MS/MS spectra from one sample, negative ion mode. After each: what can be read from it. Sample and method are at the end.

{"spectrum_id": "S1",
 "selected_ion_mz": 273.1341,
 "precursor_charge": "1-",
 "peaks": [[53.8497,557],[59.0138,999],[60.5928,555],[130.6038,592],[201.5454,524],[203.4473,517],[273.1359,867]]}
Ion formula probably C13H21O6-. This scan alone may not settle the call. Some main peaks are unassigned, so the spectrum may be mixed. Observed at 21.8 min. Energy setting: 30.

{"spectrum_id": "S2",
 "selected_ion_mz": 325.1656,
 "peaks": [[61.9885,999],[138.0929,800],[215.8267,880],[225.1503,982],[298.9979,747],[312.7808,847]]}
Ion formula probably C17H25O6-. This scan alone may not settle the call. The spectrum may be mixed. Observed at 21.9 min. Energy setting: 30.

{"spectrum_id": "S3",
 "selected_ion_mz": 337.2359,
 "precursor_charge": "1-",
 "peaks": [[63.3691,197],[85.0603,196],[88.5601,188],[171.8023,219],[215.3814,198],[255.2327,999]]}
Ion formula probably C18H34NaO4-. Another ion of the same compound would help confirm this. Observed at 21.9 min. Energy setting: 30.

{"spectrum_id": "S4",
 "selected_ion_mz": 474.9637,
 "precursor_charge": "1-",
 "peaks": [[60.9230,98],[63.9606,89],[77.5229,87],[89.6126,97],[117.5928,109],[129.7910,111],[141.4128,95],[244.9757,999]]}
Reads as inorganic or metal-containing ion. This scan alone may not settle the call. Observed at 21.9 min. Energy setting: 30.

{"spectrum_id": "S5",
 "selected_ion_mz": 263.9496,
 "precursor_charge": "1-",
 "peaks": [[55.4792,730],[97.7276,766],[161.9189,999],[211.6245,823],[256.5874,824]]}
Reads as inorganic or metal-containing ion. This scan alone may not settle the call. Observed at 22.0 min. Energy setting: 30.

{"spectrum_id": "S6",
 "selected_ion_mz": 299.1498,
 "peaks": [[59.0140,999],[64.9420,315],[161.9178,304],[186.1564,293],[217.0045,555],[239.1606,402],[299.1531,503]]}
Ion formula probably C15H23O6-. This scan alone may not settle the call. The spectrum may be mixed. Observed at 21.9 min. Energy setting: 30.

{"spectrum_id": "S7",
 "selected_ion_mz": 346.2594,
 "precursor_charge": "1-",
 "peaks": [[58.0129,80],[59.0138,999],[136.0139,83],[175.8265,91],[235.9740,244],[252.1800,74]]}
Ion formula probably C18H36NO5-. Observed at 22.0 min. Energy setting: 30.

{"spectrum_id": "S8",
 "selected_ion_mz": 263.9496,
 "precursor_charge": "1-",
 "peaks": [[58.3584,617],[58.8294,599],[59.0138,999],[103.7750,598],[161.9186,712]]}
Reads as inorganic or metal-containing ion. This scan alone may not settle the call. Observed at 21.8 min. Energy setting: 30.

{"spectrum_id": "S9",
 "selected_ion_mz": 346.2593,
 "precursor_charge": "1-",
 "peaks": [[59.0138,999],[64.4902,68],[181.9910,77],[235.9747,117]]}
Composition C18H36NO5-; not identified further. Observed at 21.8 min. Energy setting: 30.

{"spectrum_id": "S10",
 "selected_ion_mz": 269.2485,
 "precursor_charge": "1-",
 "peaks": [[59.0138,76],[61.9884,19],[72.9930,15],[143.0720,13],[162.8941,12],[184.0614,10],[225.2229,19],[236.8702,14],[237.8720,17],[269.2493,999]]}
Peaks explained: 225.2229 C15H29O-, 59.0138 C2H3O2-. Composition C17H33O2-; not identified further. The spectrum may be mixed. Observed at 21.9 min. Energy setting: 30.

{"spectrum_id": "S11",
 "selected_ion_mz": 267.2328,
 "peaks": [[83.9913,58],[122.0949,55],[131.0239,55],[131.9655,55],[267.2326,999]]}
Ion formula probably C17H31O2-. This scan alone may not settle the call. Observed at 21.9 min. Energy setting: 30.

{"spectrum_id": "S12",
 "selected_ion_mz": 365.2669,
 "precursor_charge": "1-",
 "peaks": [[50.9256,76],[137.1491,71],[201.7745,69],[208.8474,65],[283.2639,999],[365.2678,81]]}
Ion formula probably C20H38NaO4-. Another ion of the same compound would help confirm this. Observed at 21.8 min. Energy setting: 30.

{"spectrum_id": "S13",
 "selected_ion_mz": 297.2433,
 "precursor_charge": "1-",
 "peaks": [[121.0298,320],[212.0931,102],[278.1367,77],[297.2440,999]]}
Ion formula probably C18H33O3-. The spectrum may be mixed. Observed at 21.8 min. Energy setting: 30.

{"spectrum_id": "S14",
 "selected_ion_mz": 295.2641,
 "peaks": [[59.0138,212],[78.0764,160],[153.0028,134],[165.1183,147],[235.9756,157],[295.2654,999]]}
Ion formula probably C19H35O2-. This scan alone may not settle the call. The spectrum may be mixed. Observed at 22.0 min. Energy setting: 30.

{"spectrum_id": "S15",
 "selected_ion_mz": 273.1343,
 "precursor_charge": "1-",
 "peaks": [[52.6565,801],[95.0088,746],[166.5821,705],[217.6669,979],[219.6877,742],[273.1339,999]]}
Ion formula probably C13H21O6-. This scan alone may not settle the call. Some main peaks are unassigned, so the spectrum may be mixed. Observed at 21.9 min. Energy setting: 30.

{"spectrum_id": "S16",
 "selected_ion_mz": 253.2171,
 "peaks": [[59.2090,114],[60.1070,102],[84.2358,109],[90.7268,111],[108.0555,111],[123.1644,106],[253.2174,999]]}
Ion formula probably C16H29O2-. This scan alone may not settle the call. Observed at 21.9 min. Energy setting: 30.

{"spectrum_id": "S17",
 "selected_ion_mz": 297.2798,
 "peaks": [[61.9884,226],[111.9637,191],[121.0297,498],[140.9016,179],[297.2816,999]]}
Ion formula probably C19H37O2-. The spectrum may be mixed. Observed at 21.9 min. Energy setting: 30.

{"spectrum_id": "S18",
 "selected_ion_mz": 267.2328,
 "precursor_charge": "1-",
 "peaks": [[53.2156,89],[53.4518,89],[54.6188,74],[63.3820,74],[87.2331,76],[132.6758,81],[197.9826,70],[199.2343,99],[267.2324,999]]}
Ion formula probably C17H31O2-. This scan alone may not settle the call. Observed at 22.0 min. Energy setting: 30.

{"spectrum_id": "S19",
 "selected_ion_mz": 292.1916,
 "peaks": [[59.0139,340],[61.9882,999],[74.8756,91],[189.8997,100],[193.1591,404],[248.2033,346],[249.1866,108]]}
Precursor loses CO2 to 248.2033. Ion formula probably C17H26NO3-. Another ion of the same compound would help confirm this. The spectrum may be mixed. Observed at 21.8 min. Energy setting: 30.

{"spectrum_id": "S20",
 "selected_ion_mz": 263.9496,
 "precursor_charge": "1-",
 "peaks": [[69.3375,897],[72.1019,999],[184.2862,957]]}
Reads as inorganic or metal-containing ion. This scan alone may not settle the call. Observed at 21.9 min. Energy setting: 30.

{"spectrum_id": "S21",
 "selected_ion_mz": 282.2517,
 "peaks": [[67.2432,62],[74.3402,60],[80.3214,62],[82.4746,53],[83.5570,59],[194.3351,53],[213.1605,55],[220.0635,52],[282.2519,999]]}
Ion formula probably C18H33O2-. The selected precursor is its M+1 isotope peak. Observed at 22.0 min. Energy setting: 30.

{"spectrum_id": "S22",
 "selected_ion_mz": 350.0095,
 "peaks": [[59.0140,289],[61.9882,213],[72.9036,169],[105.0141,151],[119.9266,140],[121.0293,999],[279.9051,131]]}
Ranked ion formulas (unconfirmed): C16H7F3NO3S- (score 0.19, explains 68%). Observed at 22.0 min. Energy setting: 30.

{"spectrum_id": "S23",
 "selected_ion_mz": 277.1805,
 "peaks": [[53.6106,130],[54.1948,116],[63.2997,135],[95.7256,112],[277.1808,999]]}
Ion formula probably C17H25O3-. This scan alone may not settle the call. Observed at 21.7 min. Energy setting: 30.

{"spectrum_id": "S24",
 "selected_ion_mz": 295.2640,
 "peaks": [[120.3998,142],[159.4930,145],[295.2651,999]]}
Ion formula probably C19H35O2-. This scan alone may not settle the call. Observed at 21.8 min. Energy setting: 30.

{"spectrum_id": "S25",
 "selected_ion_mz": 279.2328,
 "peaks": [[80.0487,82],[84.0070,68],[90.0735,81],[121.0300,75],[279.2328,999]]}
Composition C18H31O2-; not identified further. This scan alone may not settle the call. Observed at 22.0 min. Energy setting: 30.

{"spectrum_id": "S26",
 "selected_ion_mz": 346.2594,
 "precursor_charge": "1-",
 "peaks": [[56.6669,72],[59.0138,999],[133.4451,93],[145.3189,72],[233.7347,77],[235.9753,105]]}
Composition C18H36NO5-; not identified further. Observed at 21.8 min. Energy setting: 30.

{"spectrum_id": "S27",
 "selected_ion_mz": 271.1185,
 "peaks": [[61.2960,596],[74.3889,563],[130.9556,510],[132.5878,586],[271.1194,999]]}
Ion formula probably C13H19O6-. This scan alone may not settle the call. Some main peaks are unassigned, so the spectrum may be mixed. The spectrum may be mixed. Observed at 21.8 min. Energy setting: 30.

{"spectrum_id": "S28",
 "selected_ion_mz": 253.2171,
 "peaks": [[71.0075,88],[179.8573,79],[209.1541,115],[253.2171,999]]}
Ion formula probably C16H29O2-. Observed at 21.8 min. Energy setting: 30.

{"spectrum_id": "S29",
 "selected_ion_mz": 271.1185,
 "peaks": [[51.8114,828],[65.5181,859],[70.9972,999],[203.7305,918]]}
Ion formula probably C13H19O6-. This scan alone may not settle the call. The spectrum may be mixed. Observed at 22.0 min. Energy setting: 30.

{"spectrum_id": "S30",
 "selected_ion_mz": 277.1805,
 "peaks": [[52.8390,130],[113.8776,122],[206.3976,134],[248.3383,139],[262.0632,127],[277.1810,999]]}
Ion formula probably C17H25O3-. This scan alone may not settle the call. Observed at 21.8 min. Energy setting: 30.

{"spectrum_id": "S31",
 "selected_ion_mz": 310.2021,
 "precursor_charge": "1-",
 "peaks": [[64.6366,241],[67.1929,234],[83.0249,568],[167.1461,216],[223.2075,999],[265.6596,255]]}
Ion formula probably C17H28NO4-. This scan alone may not settle the call. Some main peaks are unassigned, so the spectrum may be mixed. Observed at 21.9 min. Energy setting: 30.

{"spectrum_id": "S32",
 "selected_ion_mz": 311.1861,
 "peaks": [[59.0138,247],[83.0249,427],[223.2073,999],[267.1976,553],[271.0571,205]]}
Precursor loses CO2 to 267.1976. Main product ions: 223.2073 C15H27O-, 59.0138 C2H3O2-. Ion C17H27O5-, likely [M-H]- of C17H28O5; structure open. The spectrum may be mixed. Observed at 22.0 min. Energy setting: 30.
Ranked candidates for C17H28O5 [M-H]-: COC(C)(C)CCCC(C)CC=C(C(=O)O)C(C)=CC(=O)O 48% | 5-oxo-2-(1-oxododecan-2-yl)oxolane-2-carboxylic acid, CCCCCCCCCCC(C=O)C1(C(=O)O)CCC(=O)O1 10% | other 42%

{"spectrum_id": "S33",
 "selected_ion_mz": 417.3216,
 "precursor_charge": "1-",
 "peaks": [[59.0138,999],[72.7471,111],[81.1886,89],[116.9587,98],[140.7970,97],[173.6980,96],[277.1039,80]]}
Composition C23H45O6-; not identified further. Observed at 22.0 min. Energy setting: 30.

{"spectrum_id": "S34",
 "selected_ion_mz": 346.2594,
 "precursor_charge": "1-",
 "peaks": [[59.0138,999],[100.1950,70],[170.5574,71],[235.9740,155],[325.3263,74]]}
Composition C18H36NO5-; not identified further. Observed at 21.9 min. Energy setting: 30.

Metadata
Organism or sample type: Caenorhabditis elegans
Acquired on: Thermo Orbitrap ID-X Tribrid
Run details: medium: NGM plates with OP50, 51 mM NaCl; time: day 1 adult; genotype: osm-8(dr170) ptr-23(dr180) double mutant; method: negative mode lipidomics, C18; material: whole worms (day 1 adults); sample source: C.Elegans tissue
Dataset: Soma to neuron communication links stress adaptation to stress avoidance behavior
